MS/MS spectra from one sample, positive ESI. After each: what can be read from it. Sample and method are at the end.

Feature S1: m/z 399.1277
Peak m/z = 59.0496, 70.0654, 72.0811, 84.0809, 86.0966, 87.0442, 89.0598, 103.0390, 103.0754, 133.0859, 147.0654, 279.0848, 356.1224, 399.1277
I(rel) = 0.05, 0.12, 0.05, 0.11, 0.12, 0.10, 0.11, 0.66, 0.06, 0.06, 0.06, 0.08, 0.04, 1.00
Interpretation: Likely magnesium adduct ion: MgC18H21N3O6+. (p = 0.53). RT = 2.5 min

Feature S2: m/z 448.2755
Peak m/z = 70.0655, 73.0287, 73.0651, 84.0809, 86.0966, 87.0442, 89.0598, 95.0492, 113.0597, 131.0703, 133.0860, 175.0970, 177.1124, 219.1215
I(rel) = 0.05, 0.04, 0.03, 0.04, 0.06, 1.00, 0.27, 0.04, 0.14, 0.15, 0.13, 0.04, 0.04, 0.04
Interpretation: Tentative composition C18H42NO11+. (p = 0.66). RT = 2.5 min.
Annotated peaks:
m/z 175.0970 C8H15O4+
m/z 131.0703 C6H11O3+
m/z 113.0597 C6H9O2+
m/z 95.0492 C6H7O+
m/z 89.0598 C4H9O2+
m/z 87.0442 C4H7O2+
m/z 73.0287 C3H5O2+

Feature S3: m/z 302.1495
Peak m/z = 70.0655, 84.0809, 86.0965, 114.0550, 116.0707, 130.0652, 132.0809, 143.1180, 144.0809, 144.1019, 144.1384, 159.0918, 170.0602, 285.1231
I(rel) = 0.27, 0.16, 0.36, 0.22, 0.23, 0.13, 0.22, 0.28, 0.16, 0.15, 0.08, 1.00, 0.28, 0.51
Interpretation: [M+H]+ of C16H19N3O3; probably trp-pro, NC(Cc1c[nH]c2ccccc12)C(=O)N1CCCC1C(=O)O or a near isomer. (p = 0.78). RT = 2.5 min.
Chance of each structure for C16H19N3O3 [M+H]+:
78% trp-pro, NC(Cc1c[nH]c2ccccc12)C(=O)N1CCCC1C(=O)O
22% something else
Annotated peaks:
m/z 285.1231 C16H17N2O3+ (loss of NH3)
m/z 170.0602 C11H8NO+
m/z 159.0918 C10H11N2+
m/z 144.1019 C7H14NO2+
m/z 144.0809 C10H10N+
m/z 143.1180 C7H15N2O+
m/z 132.0809 C9H10N+
m/z 130.0652 C9H8N+
m/z 116.0707 C5H10NO2+
m/z 114.0550 C5H8NO2+
m/z 86.0965 C5H12N+
m/z 84.0809 C5H10N+
m/z 70.0655 C4H8N+

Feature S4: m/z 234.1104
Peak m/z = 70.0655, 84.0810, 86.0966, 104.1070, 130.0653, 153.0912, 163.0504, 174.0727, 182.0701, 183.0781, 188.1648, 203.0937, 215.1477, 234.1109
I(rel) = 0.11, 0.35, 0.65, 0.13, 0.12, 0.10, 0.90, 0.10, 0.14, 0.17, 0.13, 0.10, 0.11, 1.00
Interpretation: Tentative composition C11H17NNaO3+. This ion alone may not settle the call. RT = 2.5 min

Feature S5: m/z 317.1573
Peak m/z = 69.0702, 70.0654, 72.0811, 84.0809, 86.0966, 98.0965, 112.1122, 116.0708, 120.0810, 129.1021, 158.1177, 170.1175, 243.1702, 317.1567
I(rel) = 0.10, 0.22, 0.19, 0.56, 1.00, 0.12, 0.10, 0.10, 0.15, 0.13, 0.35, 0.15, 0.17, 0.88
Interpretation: By mass alone: 158.1177 C8H16NO2+, 120.0810 C8H10N+, 116.0708 C5H10NO2+, 112.1122 C7H14N+, 98.0965 C6H12N+, 86.0966 C5H12N+, 84.0809 C5H10N+, 72.0811 C4H10N+, 70.0654 C4H8N+, 69.0702 C5H9+. Commonly read as 120.0810 (phenylalanine immonium), 86.0966 (leucine or isoleucine immonium), 84.0809 (lysine or pipecolate immonium), though other structures fit. No confident formula. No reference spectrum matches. RT = 2.5 min

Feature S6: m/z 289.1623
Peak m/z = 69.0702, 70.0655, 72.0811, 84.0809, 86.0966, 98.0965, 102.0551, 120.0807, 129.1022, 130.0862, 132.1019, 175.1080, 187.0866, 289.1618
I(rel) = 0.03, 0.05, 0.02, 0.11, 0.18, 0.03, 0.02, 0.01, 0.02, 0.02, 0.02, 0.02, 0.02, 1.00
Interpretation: By mass alone: 132.1019 C6H14NO2+, 130.0862 C6H12NO2+, 129.1022 C6H13N2O+, 120.0807 C8H10N+, 102.0551 C4H8NO2+, 98.0965 C6H12N+, 86.0966 C5H12N+, 84.0809 C5H10N+, 72.0811 C4H10N+, 70.0655 C4H8N+, 69.0702 C5H9+. Commonly read as 86.0966 (leucine or isoleucine immonium), 84.0809 (lysine or pipecolate immonium), 70.0655 (proline immonium), though other structures fit. No confident formula. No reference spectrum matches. RT = 2.6 min

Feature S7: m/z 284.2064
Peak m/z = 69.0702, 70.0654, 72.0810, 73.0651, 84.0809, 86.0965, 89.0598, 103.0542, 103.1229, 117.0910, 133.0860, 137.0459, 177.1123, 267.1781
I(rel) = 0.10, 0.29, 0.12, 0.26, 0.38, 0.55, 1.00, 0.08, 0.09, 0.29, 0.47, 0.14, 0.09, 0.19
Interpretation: Tentative composition C12H30NO6+. (p = 0.61). RT = 2.6 min.
Chance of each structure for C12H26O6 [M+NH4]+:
21% 3,6,9,12,15-Pentaoxaheptadecan-1-ol, CCOCCOCCOCCOCCOCCO
79% something else
Annotated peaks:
m/z 117.0910 C6H13O2+
m/z 103.0542 C8H7+
m/z 89.0598 C4H9O2+
m/z 86.0965 C5H12N+
m/z 84.0809 C5H10N+
m/z 73.0651 C4H9O+
m/z 72.0810 C4H10N+
m/z 70.0654 C4H8N+
m/z 69.0702 C5H9+

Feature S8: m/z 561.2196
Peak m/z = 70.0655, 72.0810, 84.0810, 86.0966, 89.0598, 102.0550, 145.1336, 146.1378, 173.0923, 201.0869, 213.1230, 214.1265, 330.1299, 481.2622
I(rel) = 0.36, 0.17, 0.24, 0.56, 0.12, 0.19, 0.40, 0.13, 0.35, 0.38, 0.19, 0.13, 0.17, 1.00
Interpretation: Neutral losses: SO3 to 481.2622. By mass alone: 173.0923 C7H13N2O3+, 145.1336 C7H17N2O+, 102.0550 C4H8NO2+, 89.0598 C4H9O2+, 86.0966 C5H12N+, 84.0810 C5H10N+, 72.0810 C4H10N+, 70.0655 C4H8N+. Commonly read as 86.0966 (leucine or isoleucine immonium), 84.0810 (lysine or pipecolate immonium), 70.0655 (proline immonium), though other structures fit. No confident formula. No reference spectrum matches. RT = 2.6 min

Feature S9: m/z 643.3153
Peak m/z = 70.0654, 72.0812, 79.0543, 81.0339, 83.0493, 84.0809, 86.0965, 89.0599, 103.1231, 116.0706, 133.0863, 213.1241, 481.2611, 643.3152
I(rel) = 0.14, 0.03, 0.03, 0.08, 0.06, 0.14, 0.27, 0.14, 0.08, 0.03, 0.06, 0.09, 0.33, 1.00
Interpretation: Neutral losses: C6H10O5 to 481.2611. By mass alone: 116.0706 C5H10NO2+, 103.1231 C5H15N2+, 89.0599 C4H9O2+, 86.0965 C5H12N+, 84.0809 C5H10N+, 83.0493 C5H7O+, 81.0339 C5H5O+, 79.0543 C6H7+, 72.0812 C4H10N+, 70.0654 C4H8N+. Commonly read as 89.0599 (polyethylene glycol unit), 86.0965 (leucine or isoleucine immonium), 84.0809 (lysine or pipecolate immonium), though other structures fit. No confident formula. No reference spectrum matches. RT = 2.6 min

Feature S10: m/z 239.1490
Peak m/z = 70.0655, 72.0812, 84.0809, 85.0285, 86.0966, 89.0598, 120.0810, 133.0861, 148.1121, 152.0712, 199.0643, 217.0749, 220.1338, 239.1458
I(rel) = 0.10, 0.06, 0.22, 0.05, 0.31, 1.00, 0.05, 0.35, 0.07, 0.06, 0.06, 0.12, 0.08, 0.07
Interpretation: By mass alone: 152.0712 C8H10NO2+, 89.0598 C4H9O2+, 86.0966 C5H12N+, 84.0809 C5H10N+, 72.0812 C4H10N+, 70.0655 C4H8N+. Commonly read as 89.0598 (polyethylene glycol unit), 86.0966 (leucine or isoleucine immonium), 84.0809 (lysine or pipecolate immonium), though other structures fit. No confident formula. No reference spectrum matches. RT = 2.6 min

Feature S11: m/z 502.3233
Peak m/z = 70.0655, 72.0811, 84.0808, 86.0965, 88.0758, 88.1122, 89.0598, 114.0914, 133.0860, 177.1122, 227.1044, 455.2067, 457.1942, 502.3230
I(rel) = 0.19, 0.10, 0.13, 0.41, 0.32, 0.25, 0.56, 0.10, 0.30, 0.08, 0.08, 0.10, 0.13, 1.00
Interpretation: Tentative composition C22H48NO11+. A better scan would help confirm this. (p = 0.72). RT = 2.6 min.
Annotated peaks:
m/z 502.3230 precursor
m/z 177.1122 C8H17O4+
m/z 89.0598 C4H9O2+

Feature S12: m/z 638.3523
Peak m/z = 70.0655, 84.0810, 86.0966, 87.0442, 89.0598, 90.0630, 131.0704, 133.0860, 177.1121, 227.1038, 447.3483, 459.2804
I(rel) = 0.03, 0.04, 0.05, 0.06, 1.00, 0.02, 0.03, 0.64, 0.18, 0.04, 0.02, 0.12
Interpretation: Candidate ion formulas, none certain: C33H52NO11+, score 0.68. If C33H52NO11+: fragments: 459.2804 C20H43O11+, 177.1121 C8H17O4+, 89.0598 C4H9O2+, 87.0442 C4H7O2+. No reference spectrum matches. RT = 2.6 min

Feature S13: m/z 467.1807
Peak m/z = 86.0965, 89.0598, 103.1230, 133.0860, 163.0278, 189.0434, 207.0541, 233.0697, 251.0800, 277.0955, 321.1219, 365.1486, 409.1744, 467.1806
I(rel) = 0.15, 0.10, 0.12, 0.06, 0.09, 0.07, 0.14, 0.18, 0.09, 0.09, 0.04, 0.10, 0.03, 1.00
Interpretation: Neutral losses: C6H10O4 to 321.1219. By mass alone: 103.1230 C5H15N2+, 89.0598 C4H9O2+, 86.0965 C5H12N+. Commonly read as 89.0598 (polyethylene glycol unit), 86.0965 (leucine or isoleucine immonium), though other structures fit. No confident formula. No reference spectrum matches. RT = 2.6 min

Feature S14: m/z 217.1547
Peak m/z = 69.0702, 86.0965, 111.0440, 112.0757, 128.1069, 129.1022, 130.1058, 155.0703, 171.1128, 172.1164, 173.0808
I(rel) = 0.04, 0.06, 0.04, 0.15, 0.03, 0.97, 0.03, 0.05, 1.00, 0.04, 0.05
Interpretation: Ion C10H21N2O3+, likely [M+H]+ of C10H20N2O3; structure open. (p = 0.87). RT = 2.6 min.
Chance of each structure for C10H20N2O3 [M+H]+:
11% CCOC(=O)NCCCCCNC(C)=O (in silico)
89% something else
Annotated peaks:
m/z 171.1128 C8H15N2O2+ (loss of C2H6O)
m/z 129.1022 C6H13N2O+ (loss of C4H8O2)
m/z 112.0757 C6H10NO+
m/z 86.0965 C5H12N+

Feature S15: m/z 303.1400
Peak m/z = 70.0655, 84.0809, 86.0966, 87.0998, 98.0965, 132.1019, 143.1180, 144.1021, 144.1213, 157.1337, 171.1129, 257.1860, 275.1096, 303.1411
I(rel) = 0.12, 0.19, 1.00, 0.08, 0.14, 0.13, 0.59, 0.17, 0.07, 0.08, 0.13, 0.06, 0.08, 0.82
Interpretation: By mass alone: 98.0965 C6H12N+, 86.0966 C5H12N+, 84.0809 C5H10N+, 70.0655 C4H8N+. Commonly read as 86.0966 (leucine or isoleucine immonium), 84.0809 (lysine or pipecolate immonium), though other structures fit. No confident formula. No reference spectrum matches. RT = 2.7 min

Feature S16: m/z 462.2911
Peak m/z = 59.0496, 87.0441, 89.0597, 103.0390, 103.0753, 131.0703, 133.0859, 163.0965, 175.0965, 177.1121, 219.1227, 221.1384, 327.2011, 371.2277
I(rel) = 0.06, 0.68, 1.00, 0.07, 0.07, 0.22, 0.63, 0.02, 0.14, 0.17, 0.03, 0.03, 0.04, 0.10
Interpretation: Tentatively OCCOCCOCCOCCOCCOCCOCCOCCOCCOCO or a related isomer (C19H40O11, [M+NH4]+). (p = 0.51). RT = 2.7 min.
Annotated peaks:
m/z 371.2277 C16H35O9+ (loss of C3H9NO2)
m/z 327.2011 C14H31O8+
m/z 177.1121 C8H17O4+
m/z 175.0965 C8H15O4+
m/z 131.0703 C6H11O3+
m/z 103.0753 C5H11O2+
m/z 103.0390 C4H7O3+
m/z 89.0597 C4H9O2+
m/z 87.0441 C4H7O2+
m/z 59.0496 C3H7O+

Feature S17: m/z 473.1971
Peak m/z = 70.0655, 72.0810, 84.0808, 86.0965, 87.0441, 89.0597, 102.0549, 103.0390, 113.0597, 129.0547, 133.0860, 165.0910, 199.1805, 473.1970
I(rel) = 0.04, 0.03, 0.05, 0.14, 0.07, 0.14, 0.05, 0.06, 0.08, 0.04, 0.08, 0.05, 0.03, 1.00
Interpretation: Candidate ion formulas, none certain: C17H33N2O13+, score 0.58. If C17H33N2O13+: fragments: 199.1805 C11H23N2O+, 165.0910 C10H13O2+, 129.0547 C6H9O3+, 113.0597 C6H9O2+, 103.0390 C4H7O3+, 102.0549 C4H8NO2+, 89.0597 C4H9O2+, 87.0441 C4H7O2+, 86.0965 C5H12N+, 84.0808 C5H10N+, 72.0810 C4H10N+, 70.0655 C4H8N+. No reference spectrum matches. RT = 2.7 min

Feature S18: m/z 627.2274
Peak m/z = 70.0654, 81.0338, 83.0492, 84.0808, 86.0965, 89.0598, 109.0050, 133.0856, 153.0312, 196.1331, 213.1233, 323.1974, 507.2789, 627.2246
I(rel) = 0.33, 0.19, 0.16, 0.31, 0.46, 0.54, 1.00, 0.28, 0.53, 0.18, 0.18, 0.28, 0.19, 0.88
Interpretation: By mass alone: 89.0598 C4H9O2+, 86.0965 C5H12N+, 84.0808 C5H10N+, 83.0492 C5H7O+, 81.0338 C5H5O+, 70.0654 C4H8N+. Commonly read as 89.0598 (polyethylene glycol unit), 86.0965 (leucine or isoleucine immonium), 84.0808 (lysine or pipecolate immonium), though other structures fit. No confident formula. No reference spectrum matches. RT = 2.7 min

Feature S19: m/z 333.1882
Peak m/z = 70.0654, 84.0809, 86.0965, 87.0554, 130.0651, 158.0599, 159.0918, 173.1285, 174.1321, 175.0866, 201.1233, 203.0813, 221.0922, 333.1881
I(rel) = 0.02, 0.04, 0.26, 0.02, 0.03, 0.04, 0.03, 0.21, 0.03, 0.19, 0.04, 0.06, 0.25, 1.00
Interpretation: By mass alone: 130.0651 C9H8N+, 87.0554 C3H7N2O+, 86.0965 C5H12N+, 84.0809 C5H10N+, 70.0654 C4H8N+. Commonly read as 86.0965 (leucine or isoleucine immonium), 84.0809 (lysine or pipecolate immonium), though other structures fit. Candidate ion formulas, none certain: C12H25N6O5+, score 0.32. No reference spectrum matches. RT = 2.7 min

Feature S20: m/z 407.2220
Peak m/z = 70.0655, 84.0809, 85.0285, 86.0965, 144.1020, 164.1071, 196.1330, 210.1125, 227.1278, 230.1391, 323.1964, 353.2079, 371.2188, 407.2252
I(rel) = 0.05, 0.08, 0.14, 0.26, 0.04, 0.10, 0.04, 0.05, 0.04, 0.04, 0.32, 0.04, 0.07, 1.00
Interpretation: By mass alone: 164.1071 C10H14NO+, 144.1020 C7H14NO2+, 86.0965 C5H12N+, 85.0285 C4H5O2+, 84.0809 C5H10N+, 70.0655 C4H8N+. Commonly read as 86.0965 (leucine or isoleucine immonium), 84.0809 (lysine or pipecolate immonium), though other structures fit. No confident formula. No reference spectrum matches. RT = 2.7 min

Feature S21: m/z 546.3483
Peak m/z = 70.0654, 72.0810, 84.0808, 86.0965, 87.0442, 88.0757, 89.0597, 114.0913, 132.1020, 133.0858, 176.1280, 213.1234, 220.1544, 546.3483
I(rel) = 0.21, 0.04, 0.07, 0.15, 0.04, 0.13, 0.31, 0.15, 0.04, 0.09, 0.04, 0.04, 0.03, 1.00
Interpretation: Composition C24H52NO12+; not identified further. A better scan would help confirm this. (p = 0.92). RT = 2.7 min.
Annotated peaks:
m/z 546.3483 precursor
m/z 220.1544 C10H22NO4+
m/z 176.1280 C8H18NO3+
m/z 89.0597 C4H9O2+
m/z 87.0442 C4H7O2+

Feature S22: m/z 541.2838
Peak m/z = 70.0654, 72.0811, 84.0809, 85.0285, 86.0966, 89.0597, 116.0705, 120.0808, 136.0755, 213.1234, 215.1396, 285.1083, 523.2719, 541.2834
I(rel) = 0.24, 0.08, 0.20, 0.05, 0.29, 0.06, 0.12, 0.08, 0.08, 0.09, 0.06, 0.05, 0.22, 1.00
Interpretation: Neutral losses: H2O to 523.2719. By mass alone: 120.0808 C8H10N+, 116.0705 C5H10NO2+, 89.0597 C4H9O2+, 86.0966 C5H12N+, 85.0285 C4H5O2+, 84.0809 C5H10N+, 72.0811 C4H10N+, 70.0654 C4H8N+. Commonly read as 120.0808 (phenylalanine immonium), 89.0597 (polyethylene glycol unit), 86.0966 (leucine or isoleucine immonium), though other structures fit. Candidate ion formulas, none certain: C29H41N4O4S+, score 0.20. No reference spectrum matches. RT = 2.7 min

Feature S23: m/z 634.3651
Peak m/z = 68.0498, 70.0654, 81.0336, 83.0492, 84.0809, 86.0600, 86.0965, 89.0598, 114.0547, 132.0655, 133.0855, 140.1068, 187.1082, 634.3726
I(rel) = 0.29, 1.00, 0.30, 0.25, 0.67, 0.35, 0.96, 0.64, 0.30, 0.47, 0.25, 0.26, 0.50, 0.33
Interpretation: By mass alone: 132.0655 C5H10NO3+, 114.0547 C5H8NO2+, 89.0598 C4H9O2+, 86.0965 C5H12N+, 86.0600 C4H8NO+, 84.0809 C5H10N+, 83.0492 C5H7O+, 81.0336 C5H5O+, 70.0654 C4H8N+, 68.0498 C4H6N+. Commonly read as 89.0598 (polyethylene glycol unit), 86.0965 (leucine or isoleucine immonium), 84.0809 (lysine or pipecolate immonium), though other structures fit. No confident formula. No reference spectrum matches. RT = 2.7 min

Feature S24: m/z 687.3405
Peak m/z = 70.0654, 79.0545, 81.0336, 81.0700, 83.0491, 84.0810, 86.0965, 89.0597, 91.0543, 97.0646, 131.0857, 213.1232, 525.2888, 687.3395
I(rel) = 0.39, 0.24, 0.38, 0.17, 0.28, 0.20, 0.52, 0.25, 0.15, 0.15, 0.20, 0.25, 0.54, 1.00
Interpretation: Neutral losses: C6H10O5 to 525.2888. By mass alone: 131.0857 C10H11+, 91.0543 C7H7+, 89.0597 C4H9O2+, 86.0965 C5H12N+, 84.0810 C5H10N+, 83.0491 C5H7O+, 81.0700 C6H9+, 81.0336 C5H5O+, 79.0545 C6H7+, 70.0654 C4H8N+. Commonly read as 91.0543 (benzyl or tropylium), 89.0597 (polyethylene glycol unit), 86.0965 (leucine or isoleucine immonium), though other structures fit. No confident formula. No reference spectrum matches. RT = 2.7 min

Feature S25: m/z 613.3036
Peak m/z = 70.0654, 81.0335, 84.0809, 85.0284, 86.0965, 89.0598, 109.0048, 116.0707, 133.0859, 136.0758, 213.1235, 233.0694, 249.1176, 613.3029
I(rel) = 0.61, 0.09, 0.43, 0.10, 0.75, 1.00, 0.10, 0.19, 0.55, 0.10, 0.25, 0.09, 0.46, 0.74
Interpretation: Tentative composition C35H41N4O6+. A better scan would help confirm this. (p = 0.69). RT = 2.7 min.
Annotated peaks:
m/z 613.3029 precursor
m/z 213.1235 C10H17N2O3+
m/z 136.0758 C8H10NO+
m/z 116.0707 C5H10NO2+
m/z 86.0965 C5H12N+
m/z 85.0284 C4H5O2+
m/z 84.0809 C5H10N+
m/z 81.0335 C5H5O+
m/z 70.0654 C4H8N+

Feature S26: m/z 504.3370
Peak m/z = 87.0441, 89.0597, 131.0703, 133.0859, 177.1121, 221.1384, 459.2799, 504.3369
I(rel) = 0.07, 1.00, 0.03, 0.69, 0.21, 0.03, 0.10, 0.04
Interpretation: [M+NH4]+ of C22H46O11; best candidate, uncertain: CCOCCOCCOCCOCCOCCOCCOCCOCCOCCOCCO. (p = 0.64). RT = 2.7 min.
Chance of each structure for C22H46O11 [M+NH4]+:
64% CCOCCOCCOCCOCCOCCOCCOCCOCCOCCOCCO
3% OCCOCCOCCOCCOCCCCOCCOCCOCCOCCOCCO
33% something else
Annotated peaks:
m/z 504.3369 precursor
m/z 459.2799 C20H43O11+ (loss of C2H7N)
m/z 177.1121 C8H17O4+
m/z 89.0597 C4H9O2+
m/z 87.0441 C4H7O2+

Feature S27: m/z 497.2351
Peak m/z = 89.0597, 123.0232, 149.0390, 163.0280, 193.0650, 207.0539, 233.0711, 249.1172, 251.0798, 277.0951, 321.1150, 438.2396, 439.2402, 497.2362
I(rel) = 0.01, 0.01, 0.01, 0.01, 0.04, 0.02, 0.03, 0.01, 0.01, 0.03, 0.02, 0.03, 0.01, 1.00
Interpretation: By mass alone: 89.0597 C4H9O2+. Commonly read as 89.0597 (polyethylene glycol unit), though other structures fit. No confident formula. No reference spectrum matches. RT = 2.7 min

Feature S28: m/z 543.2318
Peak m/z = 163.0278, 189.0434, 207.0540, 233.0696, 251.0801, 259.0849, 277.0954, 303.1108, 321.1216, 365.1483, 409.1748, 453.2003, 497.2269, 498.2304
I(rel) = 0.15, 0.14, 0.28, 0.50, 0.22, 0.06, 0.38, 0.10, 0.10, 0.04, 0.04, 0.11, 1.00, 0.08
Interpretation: Tentative composition C26H36N2NaO9+. This ion alone may not settle the call. (p = 0.65). RT = 2.8 min.
Annotated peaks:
m/z 497.2269 C25H34N2NaO7+ (loss of CH2O2)
m/z 365.1483 C19H22N2NaO4+
m/z 321.1216 C17H18N2NaO3+
m/z 303.1108 C17H16N2NaO2+
m/z 277.0954 C15H14N2NaO2+
m/z 259.0849 C15H12N2NaO+
m/z 251.0801 C13H12N2NaO2+
m/z 233.0696 C13H10N2NaO+

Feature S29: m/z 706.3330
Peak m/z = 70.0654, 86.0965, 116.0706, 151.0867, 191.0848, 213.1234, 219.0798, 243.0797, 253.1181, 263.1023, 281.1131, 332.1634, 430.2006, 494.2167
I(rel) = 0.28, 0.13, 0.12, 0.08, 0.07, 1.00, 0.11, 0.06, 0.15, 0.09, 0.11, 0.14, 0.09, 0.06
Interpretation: By mass alone: 151.0867 C8H11N2O+, 116.0706 C5H10NO2+, 86.0965 C5H12N+, 70.0654 C4H8N+. Commonly read as 70.0654 (proline immonium), though other structures fit. No confident formula. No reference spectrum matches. RT = 2.8 min

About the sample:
Source: Homo sapiens
Acquired on: Q Exactive
Study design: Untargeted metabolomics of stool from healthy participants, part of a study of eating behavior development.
Material: stool
Method: C18 RP-UHPLC, Q Exactive, positive mode
Extract: ethanol-water (9:1)
Clinical group: healthy
Title: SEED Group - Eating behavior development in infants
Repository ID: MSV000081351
